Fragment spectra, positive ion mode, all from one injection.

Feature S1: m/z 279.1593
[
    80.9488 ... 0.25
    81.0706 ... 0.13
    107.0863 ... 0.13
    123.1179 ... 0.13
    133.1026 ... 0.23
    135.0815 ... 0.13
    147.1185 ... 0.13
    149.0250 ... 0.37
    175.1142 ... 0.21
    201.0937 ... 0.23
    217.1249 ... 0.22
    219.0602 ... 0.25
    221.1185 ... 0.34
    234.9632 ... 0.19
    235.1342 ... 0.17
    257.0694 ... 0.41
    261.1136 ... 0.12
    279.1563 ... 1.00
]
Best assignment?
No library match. Formula: undetermined. Losses from the precursor: C6H10O4 to 133.1026. By mass alone: 135.0815 C9H11O+, 123.1179 C9H15+, 107.0863 C8H11+, 81.0706 C6H9+. RT = 181 s

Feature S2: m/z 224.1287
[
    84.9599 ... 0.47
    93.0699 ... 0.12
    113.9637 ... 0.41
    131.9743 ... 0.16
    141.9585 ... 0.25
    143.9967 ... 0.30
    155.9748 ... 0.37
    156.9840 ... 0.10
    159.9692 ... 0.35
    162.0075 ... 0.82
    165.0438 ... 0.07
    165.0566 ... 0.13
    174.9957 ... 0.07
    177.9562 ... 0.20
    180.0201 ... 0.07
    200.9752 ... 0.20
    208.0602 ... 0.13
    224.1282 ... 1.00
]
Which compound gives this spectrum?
Best ion formula, uncertain: C12H18NO3+. The call may need more than this one scan. Some main peaks are unassigned, so the spectrum may be mixed. RT = 182 s

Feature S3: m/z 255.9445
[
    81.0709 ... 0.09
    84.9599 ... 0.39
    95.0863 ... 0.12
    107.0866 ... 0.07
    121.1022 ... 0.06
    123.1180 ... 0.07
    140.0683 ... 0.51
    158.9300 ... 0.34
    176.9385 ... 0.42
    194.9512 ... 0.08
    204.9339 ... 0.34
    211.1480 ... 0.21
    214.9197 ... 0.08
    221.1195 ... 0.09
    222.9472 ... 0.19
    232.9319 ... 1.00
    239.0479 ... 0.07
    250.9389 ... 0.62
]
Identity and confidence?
Reads as inorganic or metal-containing ion. RT = 182 s

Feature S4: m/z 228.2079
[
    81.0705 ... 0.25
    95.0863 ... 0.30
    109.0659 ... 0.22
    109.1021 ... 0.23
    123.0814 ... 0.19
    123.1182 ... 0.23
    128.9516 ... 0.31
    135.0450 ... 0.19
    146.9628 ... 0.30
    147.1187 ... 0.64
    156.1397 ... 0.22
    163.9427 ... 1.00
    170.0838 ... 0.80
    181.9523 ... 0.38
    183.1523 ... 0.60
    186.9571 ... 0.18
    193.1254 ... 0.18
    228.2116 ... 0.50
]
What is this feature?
Best ion formula, uncertain: C12H26N3O+. A better scan would help confirm this. RT = 183 s

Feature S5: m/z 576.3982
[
    87.0442 ... 0.21 (C4H7O2+)
    89.0597 ... 1.00 (C4H9O2+)
    90.0636 ... 0.03
    131.0718 ... 0.06
    133.0859 ... 0.78 (C6H13O3+)
    134.0909 ... 0.07
    140.0694 ... 0.02
    175.0981 ... 0.03
    177.1122 ... 0.19 (C8H17O4+)
    178.1175 ... 0.03
    327.2058 ... 0.03
    367.2391 ... 0.02
    447.3525 ... 0.02
]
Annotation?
Best ion formula, uncertain: C26H58NO12+. RT = 183 s

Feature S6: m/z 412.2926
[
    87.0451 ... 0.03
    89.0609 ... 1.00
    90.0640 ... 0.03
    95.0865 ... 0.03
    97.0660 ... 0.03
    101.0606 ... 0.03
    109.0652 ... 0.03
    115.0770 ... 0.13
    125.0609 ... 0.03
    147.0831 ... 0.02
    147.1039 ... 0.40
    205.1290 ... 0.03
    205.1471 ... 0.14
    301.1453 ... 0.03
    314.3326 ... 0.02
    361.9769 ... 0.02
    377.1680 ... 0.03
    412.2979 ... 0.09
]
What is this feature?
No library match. Ranked ion formulas (unconfirmed): C19H42NO8+ 0.11. By mass alone: 89.0609 C4H9O2+. RT = 183 s

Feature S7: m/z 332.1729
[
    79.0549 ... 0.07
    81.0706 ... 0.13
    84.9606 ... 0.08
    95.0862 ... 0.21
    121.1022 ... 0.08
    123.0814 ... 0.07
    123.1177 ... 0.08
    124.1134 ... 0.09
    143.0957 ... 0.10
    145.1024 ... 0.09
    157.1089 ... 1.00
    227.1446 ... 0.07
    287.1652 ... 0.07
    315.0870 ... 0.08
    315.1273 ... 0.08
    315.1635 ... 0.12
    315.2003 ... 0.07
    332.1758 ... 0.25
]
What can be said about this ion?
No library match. Formula: undetermined. By mass alone: 145.1024 C11H13+, 124.1134 C8H14N+, 123.1177 C9H15+, 123.0814 C8H11O+, 121.1022 C9H13+, 95.0862 C7H11+, 81.0706 C6H9+, 79.0549 C6H7+. RT = 184 s

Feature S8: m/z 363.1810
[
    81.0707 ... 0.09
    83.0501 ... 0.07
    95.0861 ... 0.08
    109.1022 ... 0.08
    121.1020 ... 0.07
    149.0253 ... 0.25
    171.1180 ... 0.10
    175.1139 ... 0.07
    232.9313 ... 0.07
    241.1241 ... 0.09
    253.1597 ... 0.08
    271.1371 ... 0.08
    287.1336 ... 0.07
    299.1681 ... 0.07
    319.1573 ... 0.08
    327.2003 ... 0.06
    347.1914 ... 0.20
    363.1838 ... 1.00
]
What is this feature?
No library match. Formula: undetermined. By mass alone: 171.1180 C13H15+, 121.1020 C9H13+, 109.1022 C8H13+, 95.0861 C7H11+, 83.0501 C5H7O+, 81.0707 C6H9+. RT = 185 s

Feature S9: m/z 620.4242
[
    87.0443 ... 0.27 (C4H7O2+)
    89.0598 ... 1.00 (C4H9O2+)
    90.0636 ... 0.03
    117.0919 ... 0.02
    129.0917 ... 0.04
    131.0711 ... 0.04
    133.0860 ... 0.72 (C6H13O3+)
    134.0904 ... 0.02
    140.0690 ... 0.02
    175.0982 ... 0.03
    177.1121 ... 0.22 (C8H17O4+)
    183.2372 ... 0.02
    187.1365 ... 0.02
]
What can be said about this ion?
Best ion formula, uncertain: C28H62NO13+. RT = 186 s

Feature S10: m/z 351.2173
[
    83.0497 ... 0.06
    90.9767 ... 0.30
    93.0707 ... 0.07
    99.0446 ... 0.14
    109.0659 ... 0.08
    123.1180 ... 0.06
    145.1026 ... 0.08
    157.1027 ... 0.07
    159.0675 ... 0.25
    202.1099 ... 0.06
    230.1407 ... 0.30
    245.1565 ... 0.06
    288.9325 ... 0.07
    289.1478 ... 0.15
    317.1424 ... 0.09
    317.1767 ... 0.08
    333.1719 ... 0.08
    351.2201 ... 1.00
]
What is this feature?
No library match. Formula: undetermined. By mass alone: 123.1180 C9H15+, 109.0659 C7H9O+, 99.0446 C5H7O2+, 93.0707 C7H9+, 83.0497 C5H7O+. RT = 187 s

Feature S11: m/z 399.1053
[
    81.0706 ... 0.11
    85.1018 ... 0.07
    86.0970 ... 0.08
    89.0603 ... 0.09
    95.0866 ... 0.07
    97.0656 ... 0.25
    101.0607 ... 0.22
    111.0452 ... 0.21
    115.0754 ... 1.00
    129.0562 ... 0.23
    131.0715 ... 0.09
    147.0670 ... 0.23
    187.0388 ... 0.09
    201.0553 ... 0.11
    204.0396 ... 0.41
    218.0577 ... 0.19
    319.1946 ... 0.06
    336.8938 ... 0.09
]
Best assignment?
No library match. Ranked ion formulas (unconfirmed): C17H23N2O5S2+ 0.09. By mass alone: 111.0452 C6H7O2+, 101.0607 C5H9O2+, 97.0656 C6H9O+, 95.0866 C7H11+, 89.0603 C4H9O2+, 86.0970 C5H12N+, 85.1018 C6H13+, 81.0706 C6H9+. RT = 188 s

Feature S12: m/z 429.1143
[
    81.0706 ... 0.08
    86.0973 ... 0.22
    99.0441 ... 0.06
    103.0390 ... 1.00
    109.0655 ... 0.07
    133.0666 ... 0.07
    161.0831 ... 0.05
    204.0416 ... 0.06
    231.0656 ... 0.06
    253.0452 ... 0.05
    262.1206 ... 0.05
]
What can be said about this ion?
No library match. Ranked ion formulas (unconfirmed): C17H21N2O11+ 0.43. By mass alone: 109.0655 C7H9O+, 103.0390 C4H7O3+, 86.0973 C5H12N+, 81.0706 C6H9+. RT = 188 s

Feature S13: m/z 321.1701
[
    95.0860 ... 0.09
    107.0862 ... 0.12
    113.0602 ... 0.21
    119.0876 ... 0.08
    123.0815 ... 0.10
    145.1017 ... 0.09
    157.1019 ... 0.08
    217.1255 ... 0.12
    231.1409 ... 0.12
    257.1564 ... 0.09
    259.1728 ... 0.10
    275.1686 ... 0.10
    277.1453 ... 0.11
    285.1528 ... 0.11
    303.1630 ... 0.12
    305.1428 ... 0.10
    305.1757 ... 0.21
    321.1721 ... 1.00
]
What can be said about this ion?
Ion C18H25O5+, likely [M+H]+ of C18H24O5; structure open. RT = 188 s

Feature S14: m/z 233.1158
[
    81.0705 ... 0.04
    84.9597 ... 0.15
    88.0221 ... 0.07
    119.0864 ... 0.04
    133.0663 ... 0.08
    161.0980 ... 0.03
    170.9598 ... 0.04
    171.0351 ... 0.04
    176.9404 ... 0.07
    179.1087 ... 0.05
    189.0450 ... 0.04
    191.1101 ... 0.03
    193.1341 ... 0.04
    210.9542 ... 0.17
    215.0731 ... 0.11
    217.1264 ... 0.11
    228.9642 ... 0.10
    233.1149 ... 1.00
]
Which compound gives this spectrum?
Best ion formula, uncertain: C12H18NaO3+. A better scan would help confirm this. RT = 189 s

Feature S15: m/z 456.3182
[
    86.0970 ... 0.07
    87.0444 ... 0.04 (C4H7O2+)
    89.0607 ... 0.67 (C4H9O2+)
    95.0861 ... 0.05 (C7H11+)
    103.0401 ... 0.21 (C4H7O3+)
    115.0763 ... 0.09 (C6H11O2+)
    121.1022 ... 0.06 (C9H13+)
    123.0814 ... 0.09 (C8H11O+)
    131.0722 ... 0.06
    133.0861 ... 1.00 (C6H13O3+)
    140.0694 ... 0.11
    154.8818 ... 0.05
    191.1301 ... 0.19 (C12H17NO+•)
    237.2966 ... 0.05
    249.1722 ... 0.06
    299.0973 ... 0.06
    447.3560 ... 0.07
    447.9879 ... 0.05
]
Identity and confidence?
Best ion formula, uncertain: C21H46NO9+. RT = 189 s

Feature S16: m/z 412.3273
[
    97.0655 ... 0.04
    99.0816 ... 0.03
    109.0655 ... 0.02
    115.0769 ... 0.07
    117.0911 ... 1.00 (C6H13O2+)
    118.0953 ... 0.04
    153.0920 ... 0.03
    175.1333 ... 0.34 (C9H19O3+)
    176.1376 ... 0.03
    183.1031 ... 0.02
    189.0937 ... 0.02
    206.8771 ... 0.02
    218.0588 ... 0.09
    233.1758 ... 0.13
    251.1880 ... 0.03
    302.3224 ... 0.02
    367.2704 ... 0.19 (C18H39O7+ loss of C2H7N)
    368.2779 ... 0.04
]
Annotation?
Best ion formula, uncertain: C20H46NO7+. RT = 190 s.
Chance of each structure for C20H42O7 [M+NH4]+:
0.32 CCOCC(C)OCC(C)OCC(C)OCC(C)OCC(C)OCC(C)O
0.15 CCOC(C)COC(C)COC(C)COC(C)COC(C)COC(C)CO
0.53 something else

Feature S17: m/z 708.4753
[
    87.0443 ... 0.30 (C4H7O2+)
    89.0598 ... 1.00 (C4H9O2+)
    99.9037 ... 0.04
    131.0718 ... 0.06
    133.0858 ... 0.44 (C6H13O3+)
    175.0984 ... 0.07
    177.0562 ... 0.04
    177.1137 ... 0.05
    277.0833 ... 0.04
    311.7148 ... 0.04
    397.0462 ... 0.04
    459.4514 ... 0.05
]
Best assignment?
Ion C32H70NO15+, likely [M+NH4]+ of C32H66O15; structure open. Likely class: Organooxygen compounds. RT = 192 s

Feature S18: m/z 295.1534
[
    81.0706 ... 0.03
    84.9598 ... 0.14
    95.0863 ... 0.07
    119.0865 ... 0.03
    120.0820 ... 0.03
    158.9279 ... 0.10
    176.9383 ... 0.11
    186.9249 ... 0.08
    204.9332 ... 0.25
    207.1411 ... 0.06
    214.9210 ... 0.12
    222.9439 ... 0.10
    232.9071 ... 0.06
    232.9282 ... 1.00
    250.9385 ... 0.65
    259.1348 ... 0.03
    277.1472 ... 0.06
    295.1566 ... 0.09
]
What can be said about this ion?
Best ion formula, uncertain: C14H24NaO5+. A better scan would help confirm this. Some main peaks are unassigned, so the spectrum may be mixed. RT = 192 s

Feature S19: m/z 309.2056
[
    81.0706 ... 0.16 (C6H9+)
    93.0704 ... 0.10 (C7H9+)
    95.0867 ... 0.19 (C7H11+)
    101.0597 ... 1.00 (C5H9O2+)
    102.0639 ... 0.09
    107.0865 ... 0.08 (C8H11+)
    109.0653 ... 0.08 (C7H9O+)
    121.1026 ... 0.09
    123.1177 ... 0.08 (C9H15+)
    137.0598 ... 0.08 (C8H9O2+)
    147.1186 ... 0.08
    149.0973 ... 0.11 (C10H13O+)
    245.1576 ... 0.08
    247.1362 ... 0.16
    273.1889 ... 0.08
    291.1635 ... 0.15
    291.1996 ... 0.19
    309.2084 ... 0.75 (precursor)
]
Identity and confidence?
Best ion formula, uncertain: C18H29O4+. A better scan would help confirm this. RT = 193 s

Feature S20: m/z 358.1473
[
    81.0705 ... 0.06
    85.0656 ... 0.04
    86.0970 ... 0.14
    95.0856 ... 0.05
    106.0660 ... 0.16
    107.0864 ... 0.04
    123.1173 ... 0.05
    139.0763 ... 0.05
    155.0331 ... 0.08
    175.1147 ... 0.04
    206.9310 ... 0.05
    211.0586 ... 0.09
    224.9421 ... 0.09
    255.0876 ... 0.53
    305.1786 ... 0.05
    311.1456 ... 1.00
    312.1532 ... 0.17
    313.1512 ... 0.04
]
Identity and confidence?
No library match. Ranked ion formulas (unconfirmed): C20H24NO3S+ 0.58; C14H25NNaO8+ 0.10. Top candidate: [M+H]+ of C20H23NO3S. Under C20H24NO3S+: assigned ions: 211.0586 C14H11S+, 139.0763 C8H11O2+, 123.1173 C9H15+, 107.0864 C8H11+, 106.0660 C7H8N+, 95.0856 C7H11+, 86.0970 C5H12N+, 81.0705 C6H9+. RT = 193 s

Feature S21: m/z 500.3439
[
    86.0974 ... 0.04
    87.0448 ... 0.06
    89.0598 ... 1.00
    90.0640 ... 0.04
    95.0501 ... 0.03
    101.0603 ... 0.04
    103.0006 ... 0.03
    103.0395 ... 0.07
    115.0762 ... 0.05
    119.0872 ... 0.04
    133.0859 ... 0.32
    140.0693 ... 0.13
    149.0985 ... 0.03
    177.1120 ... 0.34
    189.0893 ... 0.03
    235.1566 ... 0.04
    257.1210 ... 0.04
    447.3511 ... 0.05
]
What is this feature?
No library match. Formula: undetermined. By mass alone: 103.0395 C4H7O3+, 89.0598 C4H9O2+, 87.0448 C4H7O2+. RT = 193 s

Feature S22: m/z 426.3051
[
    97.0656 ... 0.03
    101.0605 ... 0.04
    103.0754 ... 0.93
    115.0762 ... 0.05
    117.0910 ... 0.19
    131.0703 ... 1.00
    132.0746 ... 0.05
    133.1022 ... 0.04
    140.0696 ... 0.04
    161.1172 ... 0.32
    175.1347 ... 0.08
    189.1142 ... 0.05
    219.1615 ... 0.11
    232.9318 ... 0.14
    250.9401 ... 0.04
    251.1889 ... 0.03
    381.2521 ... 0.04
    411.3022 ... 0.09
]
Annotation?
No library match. Ranked ion formulas (unconfirmed): C24H44NO3S+ 0.24; C20H44NO8+ 0.19. RT = 194 s

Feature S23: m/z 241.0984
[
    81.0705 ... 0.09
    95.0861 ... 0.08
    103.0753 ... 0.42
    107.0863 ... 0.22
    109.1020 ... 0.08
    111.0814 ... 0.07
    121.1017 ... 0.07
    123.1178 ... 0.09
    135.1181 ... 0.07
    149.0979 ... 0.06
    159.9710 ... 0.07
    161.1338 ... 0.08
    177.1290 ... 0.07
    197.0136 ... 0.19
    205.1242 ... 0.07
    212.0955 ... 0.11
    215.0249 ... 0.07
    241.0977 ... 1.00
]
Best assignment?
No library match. Formula: undetermined. By mass alone: 161.1338 C12H17+, 135.1181 C10H15+, 123.1178 C9H15+, 121.1017 C9H13+, 111.0814 C7H11O+, 109.1020 C8H13+, 107.0863 C8H11+, 95.0861 C7H11+, 81.0705 C6H9+. RT = 195 s

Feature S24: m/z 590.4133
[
    87.0441 ... 0.14 (C4H7O2+)
    89.0598 ... 1.00 (C4H9O2+)
    90.0640 ... 0.05
    131.0718 ... 0.05
    133.0860 ... 0.55 (C6H13O3+)
    134.0910 ... 0.05
    140.0696 ... 0.02
    175.0989 ... 0.04
    177.1123 ... 0.29 (C8H17O4+)
    283.1790 ... 0.06
    323.2103 ... 0.02
    447.3533 ... 0.02
]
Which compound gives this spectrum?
Ion C27H60NO12+, likely [M+NH4]+ of C27H56O12; structure open. RT = 196 s.
Chance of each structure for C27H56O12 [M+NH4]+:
0.13 CC(CO)OCC(C)OCC(C)OCC(C)OCC(C)OCCOCCOCCOCCOCCOCCO (in silico)
0.07 CCC(C)COCCOCCOCCOCCOCCOCCOCCOCCOCCOCCOCCO
0.03 CCCCCOCCOCCOCCOCCOCCOCCOCCOCCOCCOCCOCCO
0.77 something else

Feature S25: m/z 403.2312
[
    331.2089 ... 0.76 (C15H32NaO6+ loss of C3H4O2)
    332.2120 ... 0.14
    333.2149 ... 0.02
    387.2343 ... 0.03
    403.2304 ... 1.00 (precursor)
]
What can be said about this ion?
Ion C18H36NaO8+, likely [M+Na]+ of C18H36O8; structure open. RT = 197 s.
Chance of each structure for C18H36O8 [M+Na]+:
0.30 CC(O)COC(C)COC(C)COC(C)COC(C)COCCC(=O)O
0.12 CCC(C)COCCOCCOCCOCCOCCOCCC(=O)O
0.03 CC(O)COC(C)COC(C)COC(C)COC(C)COC(C)C(=O)O (in silico)
0.55 something else

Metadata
Species: Zea mays
Mass spectrometer: Q-Exactive
Preparation in this study: Plant tissue dissected and extracted with methanol; untargeted LC-MS/MS on a Q-Exactive.
Extract: methanol
Material: corn plant tissue
Treatment: untreated control
Title: Corn-Bacillus Interaction V
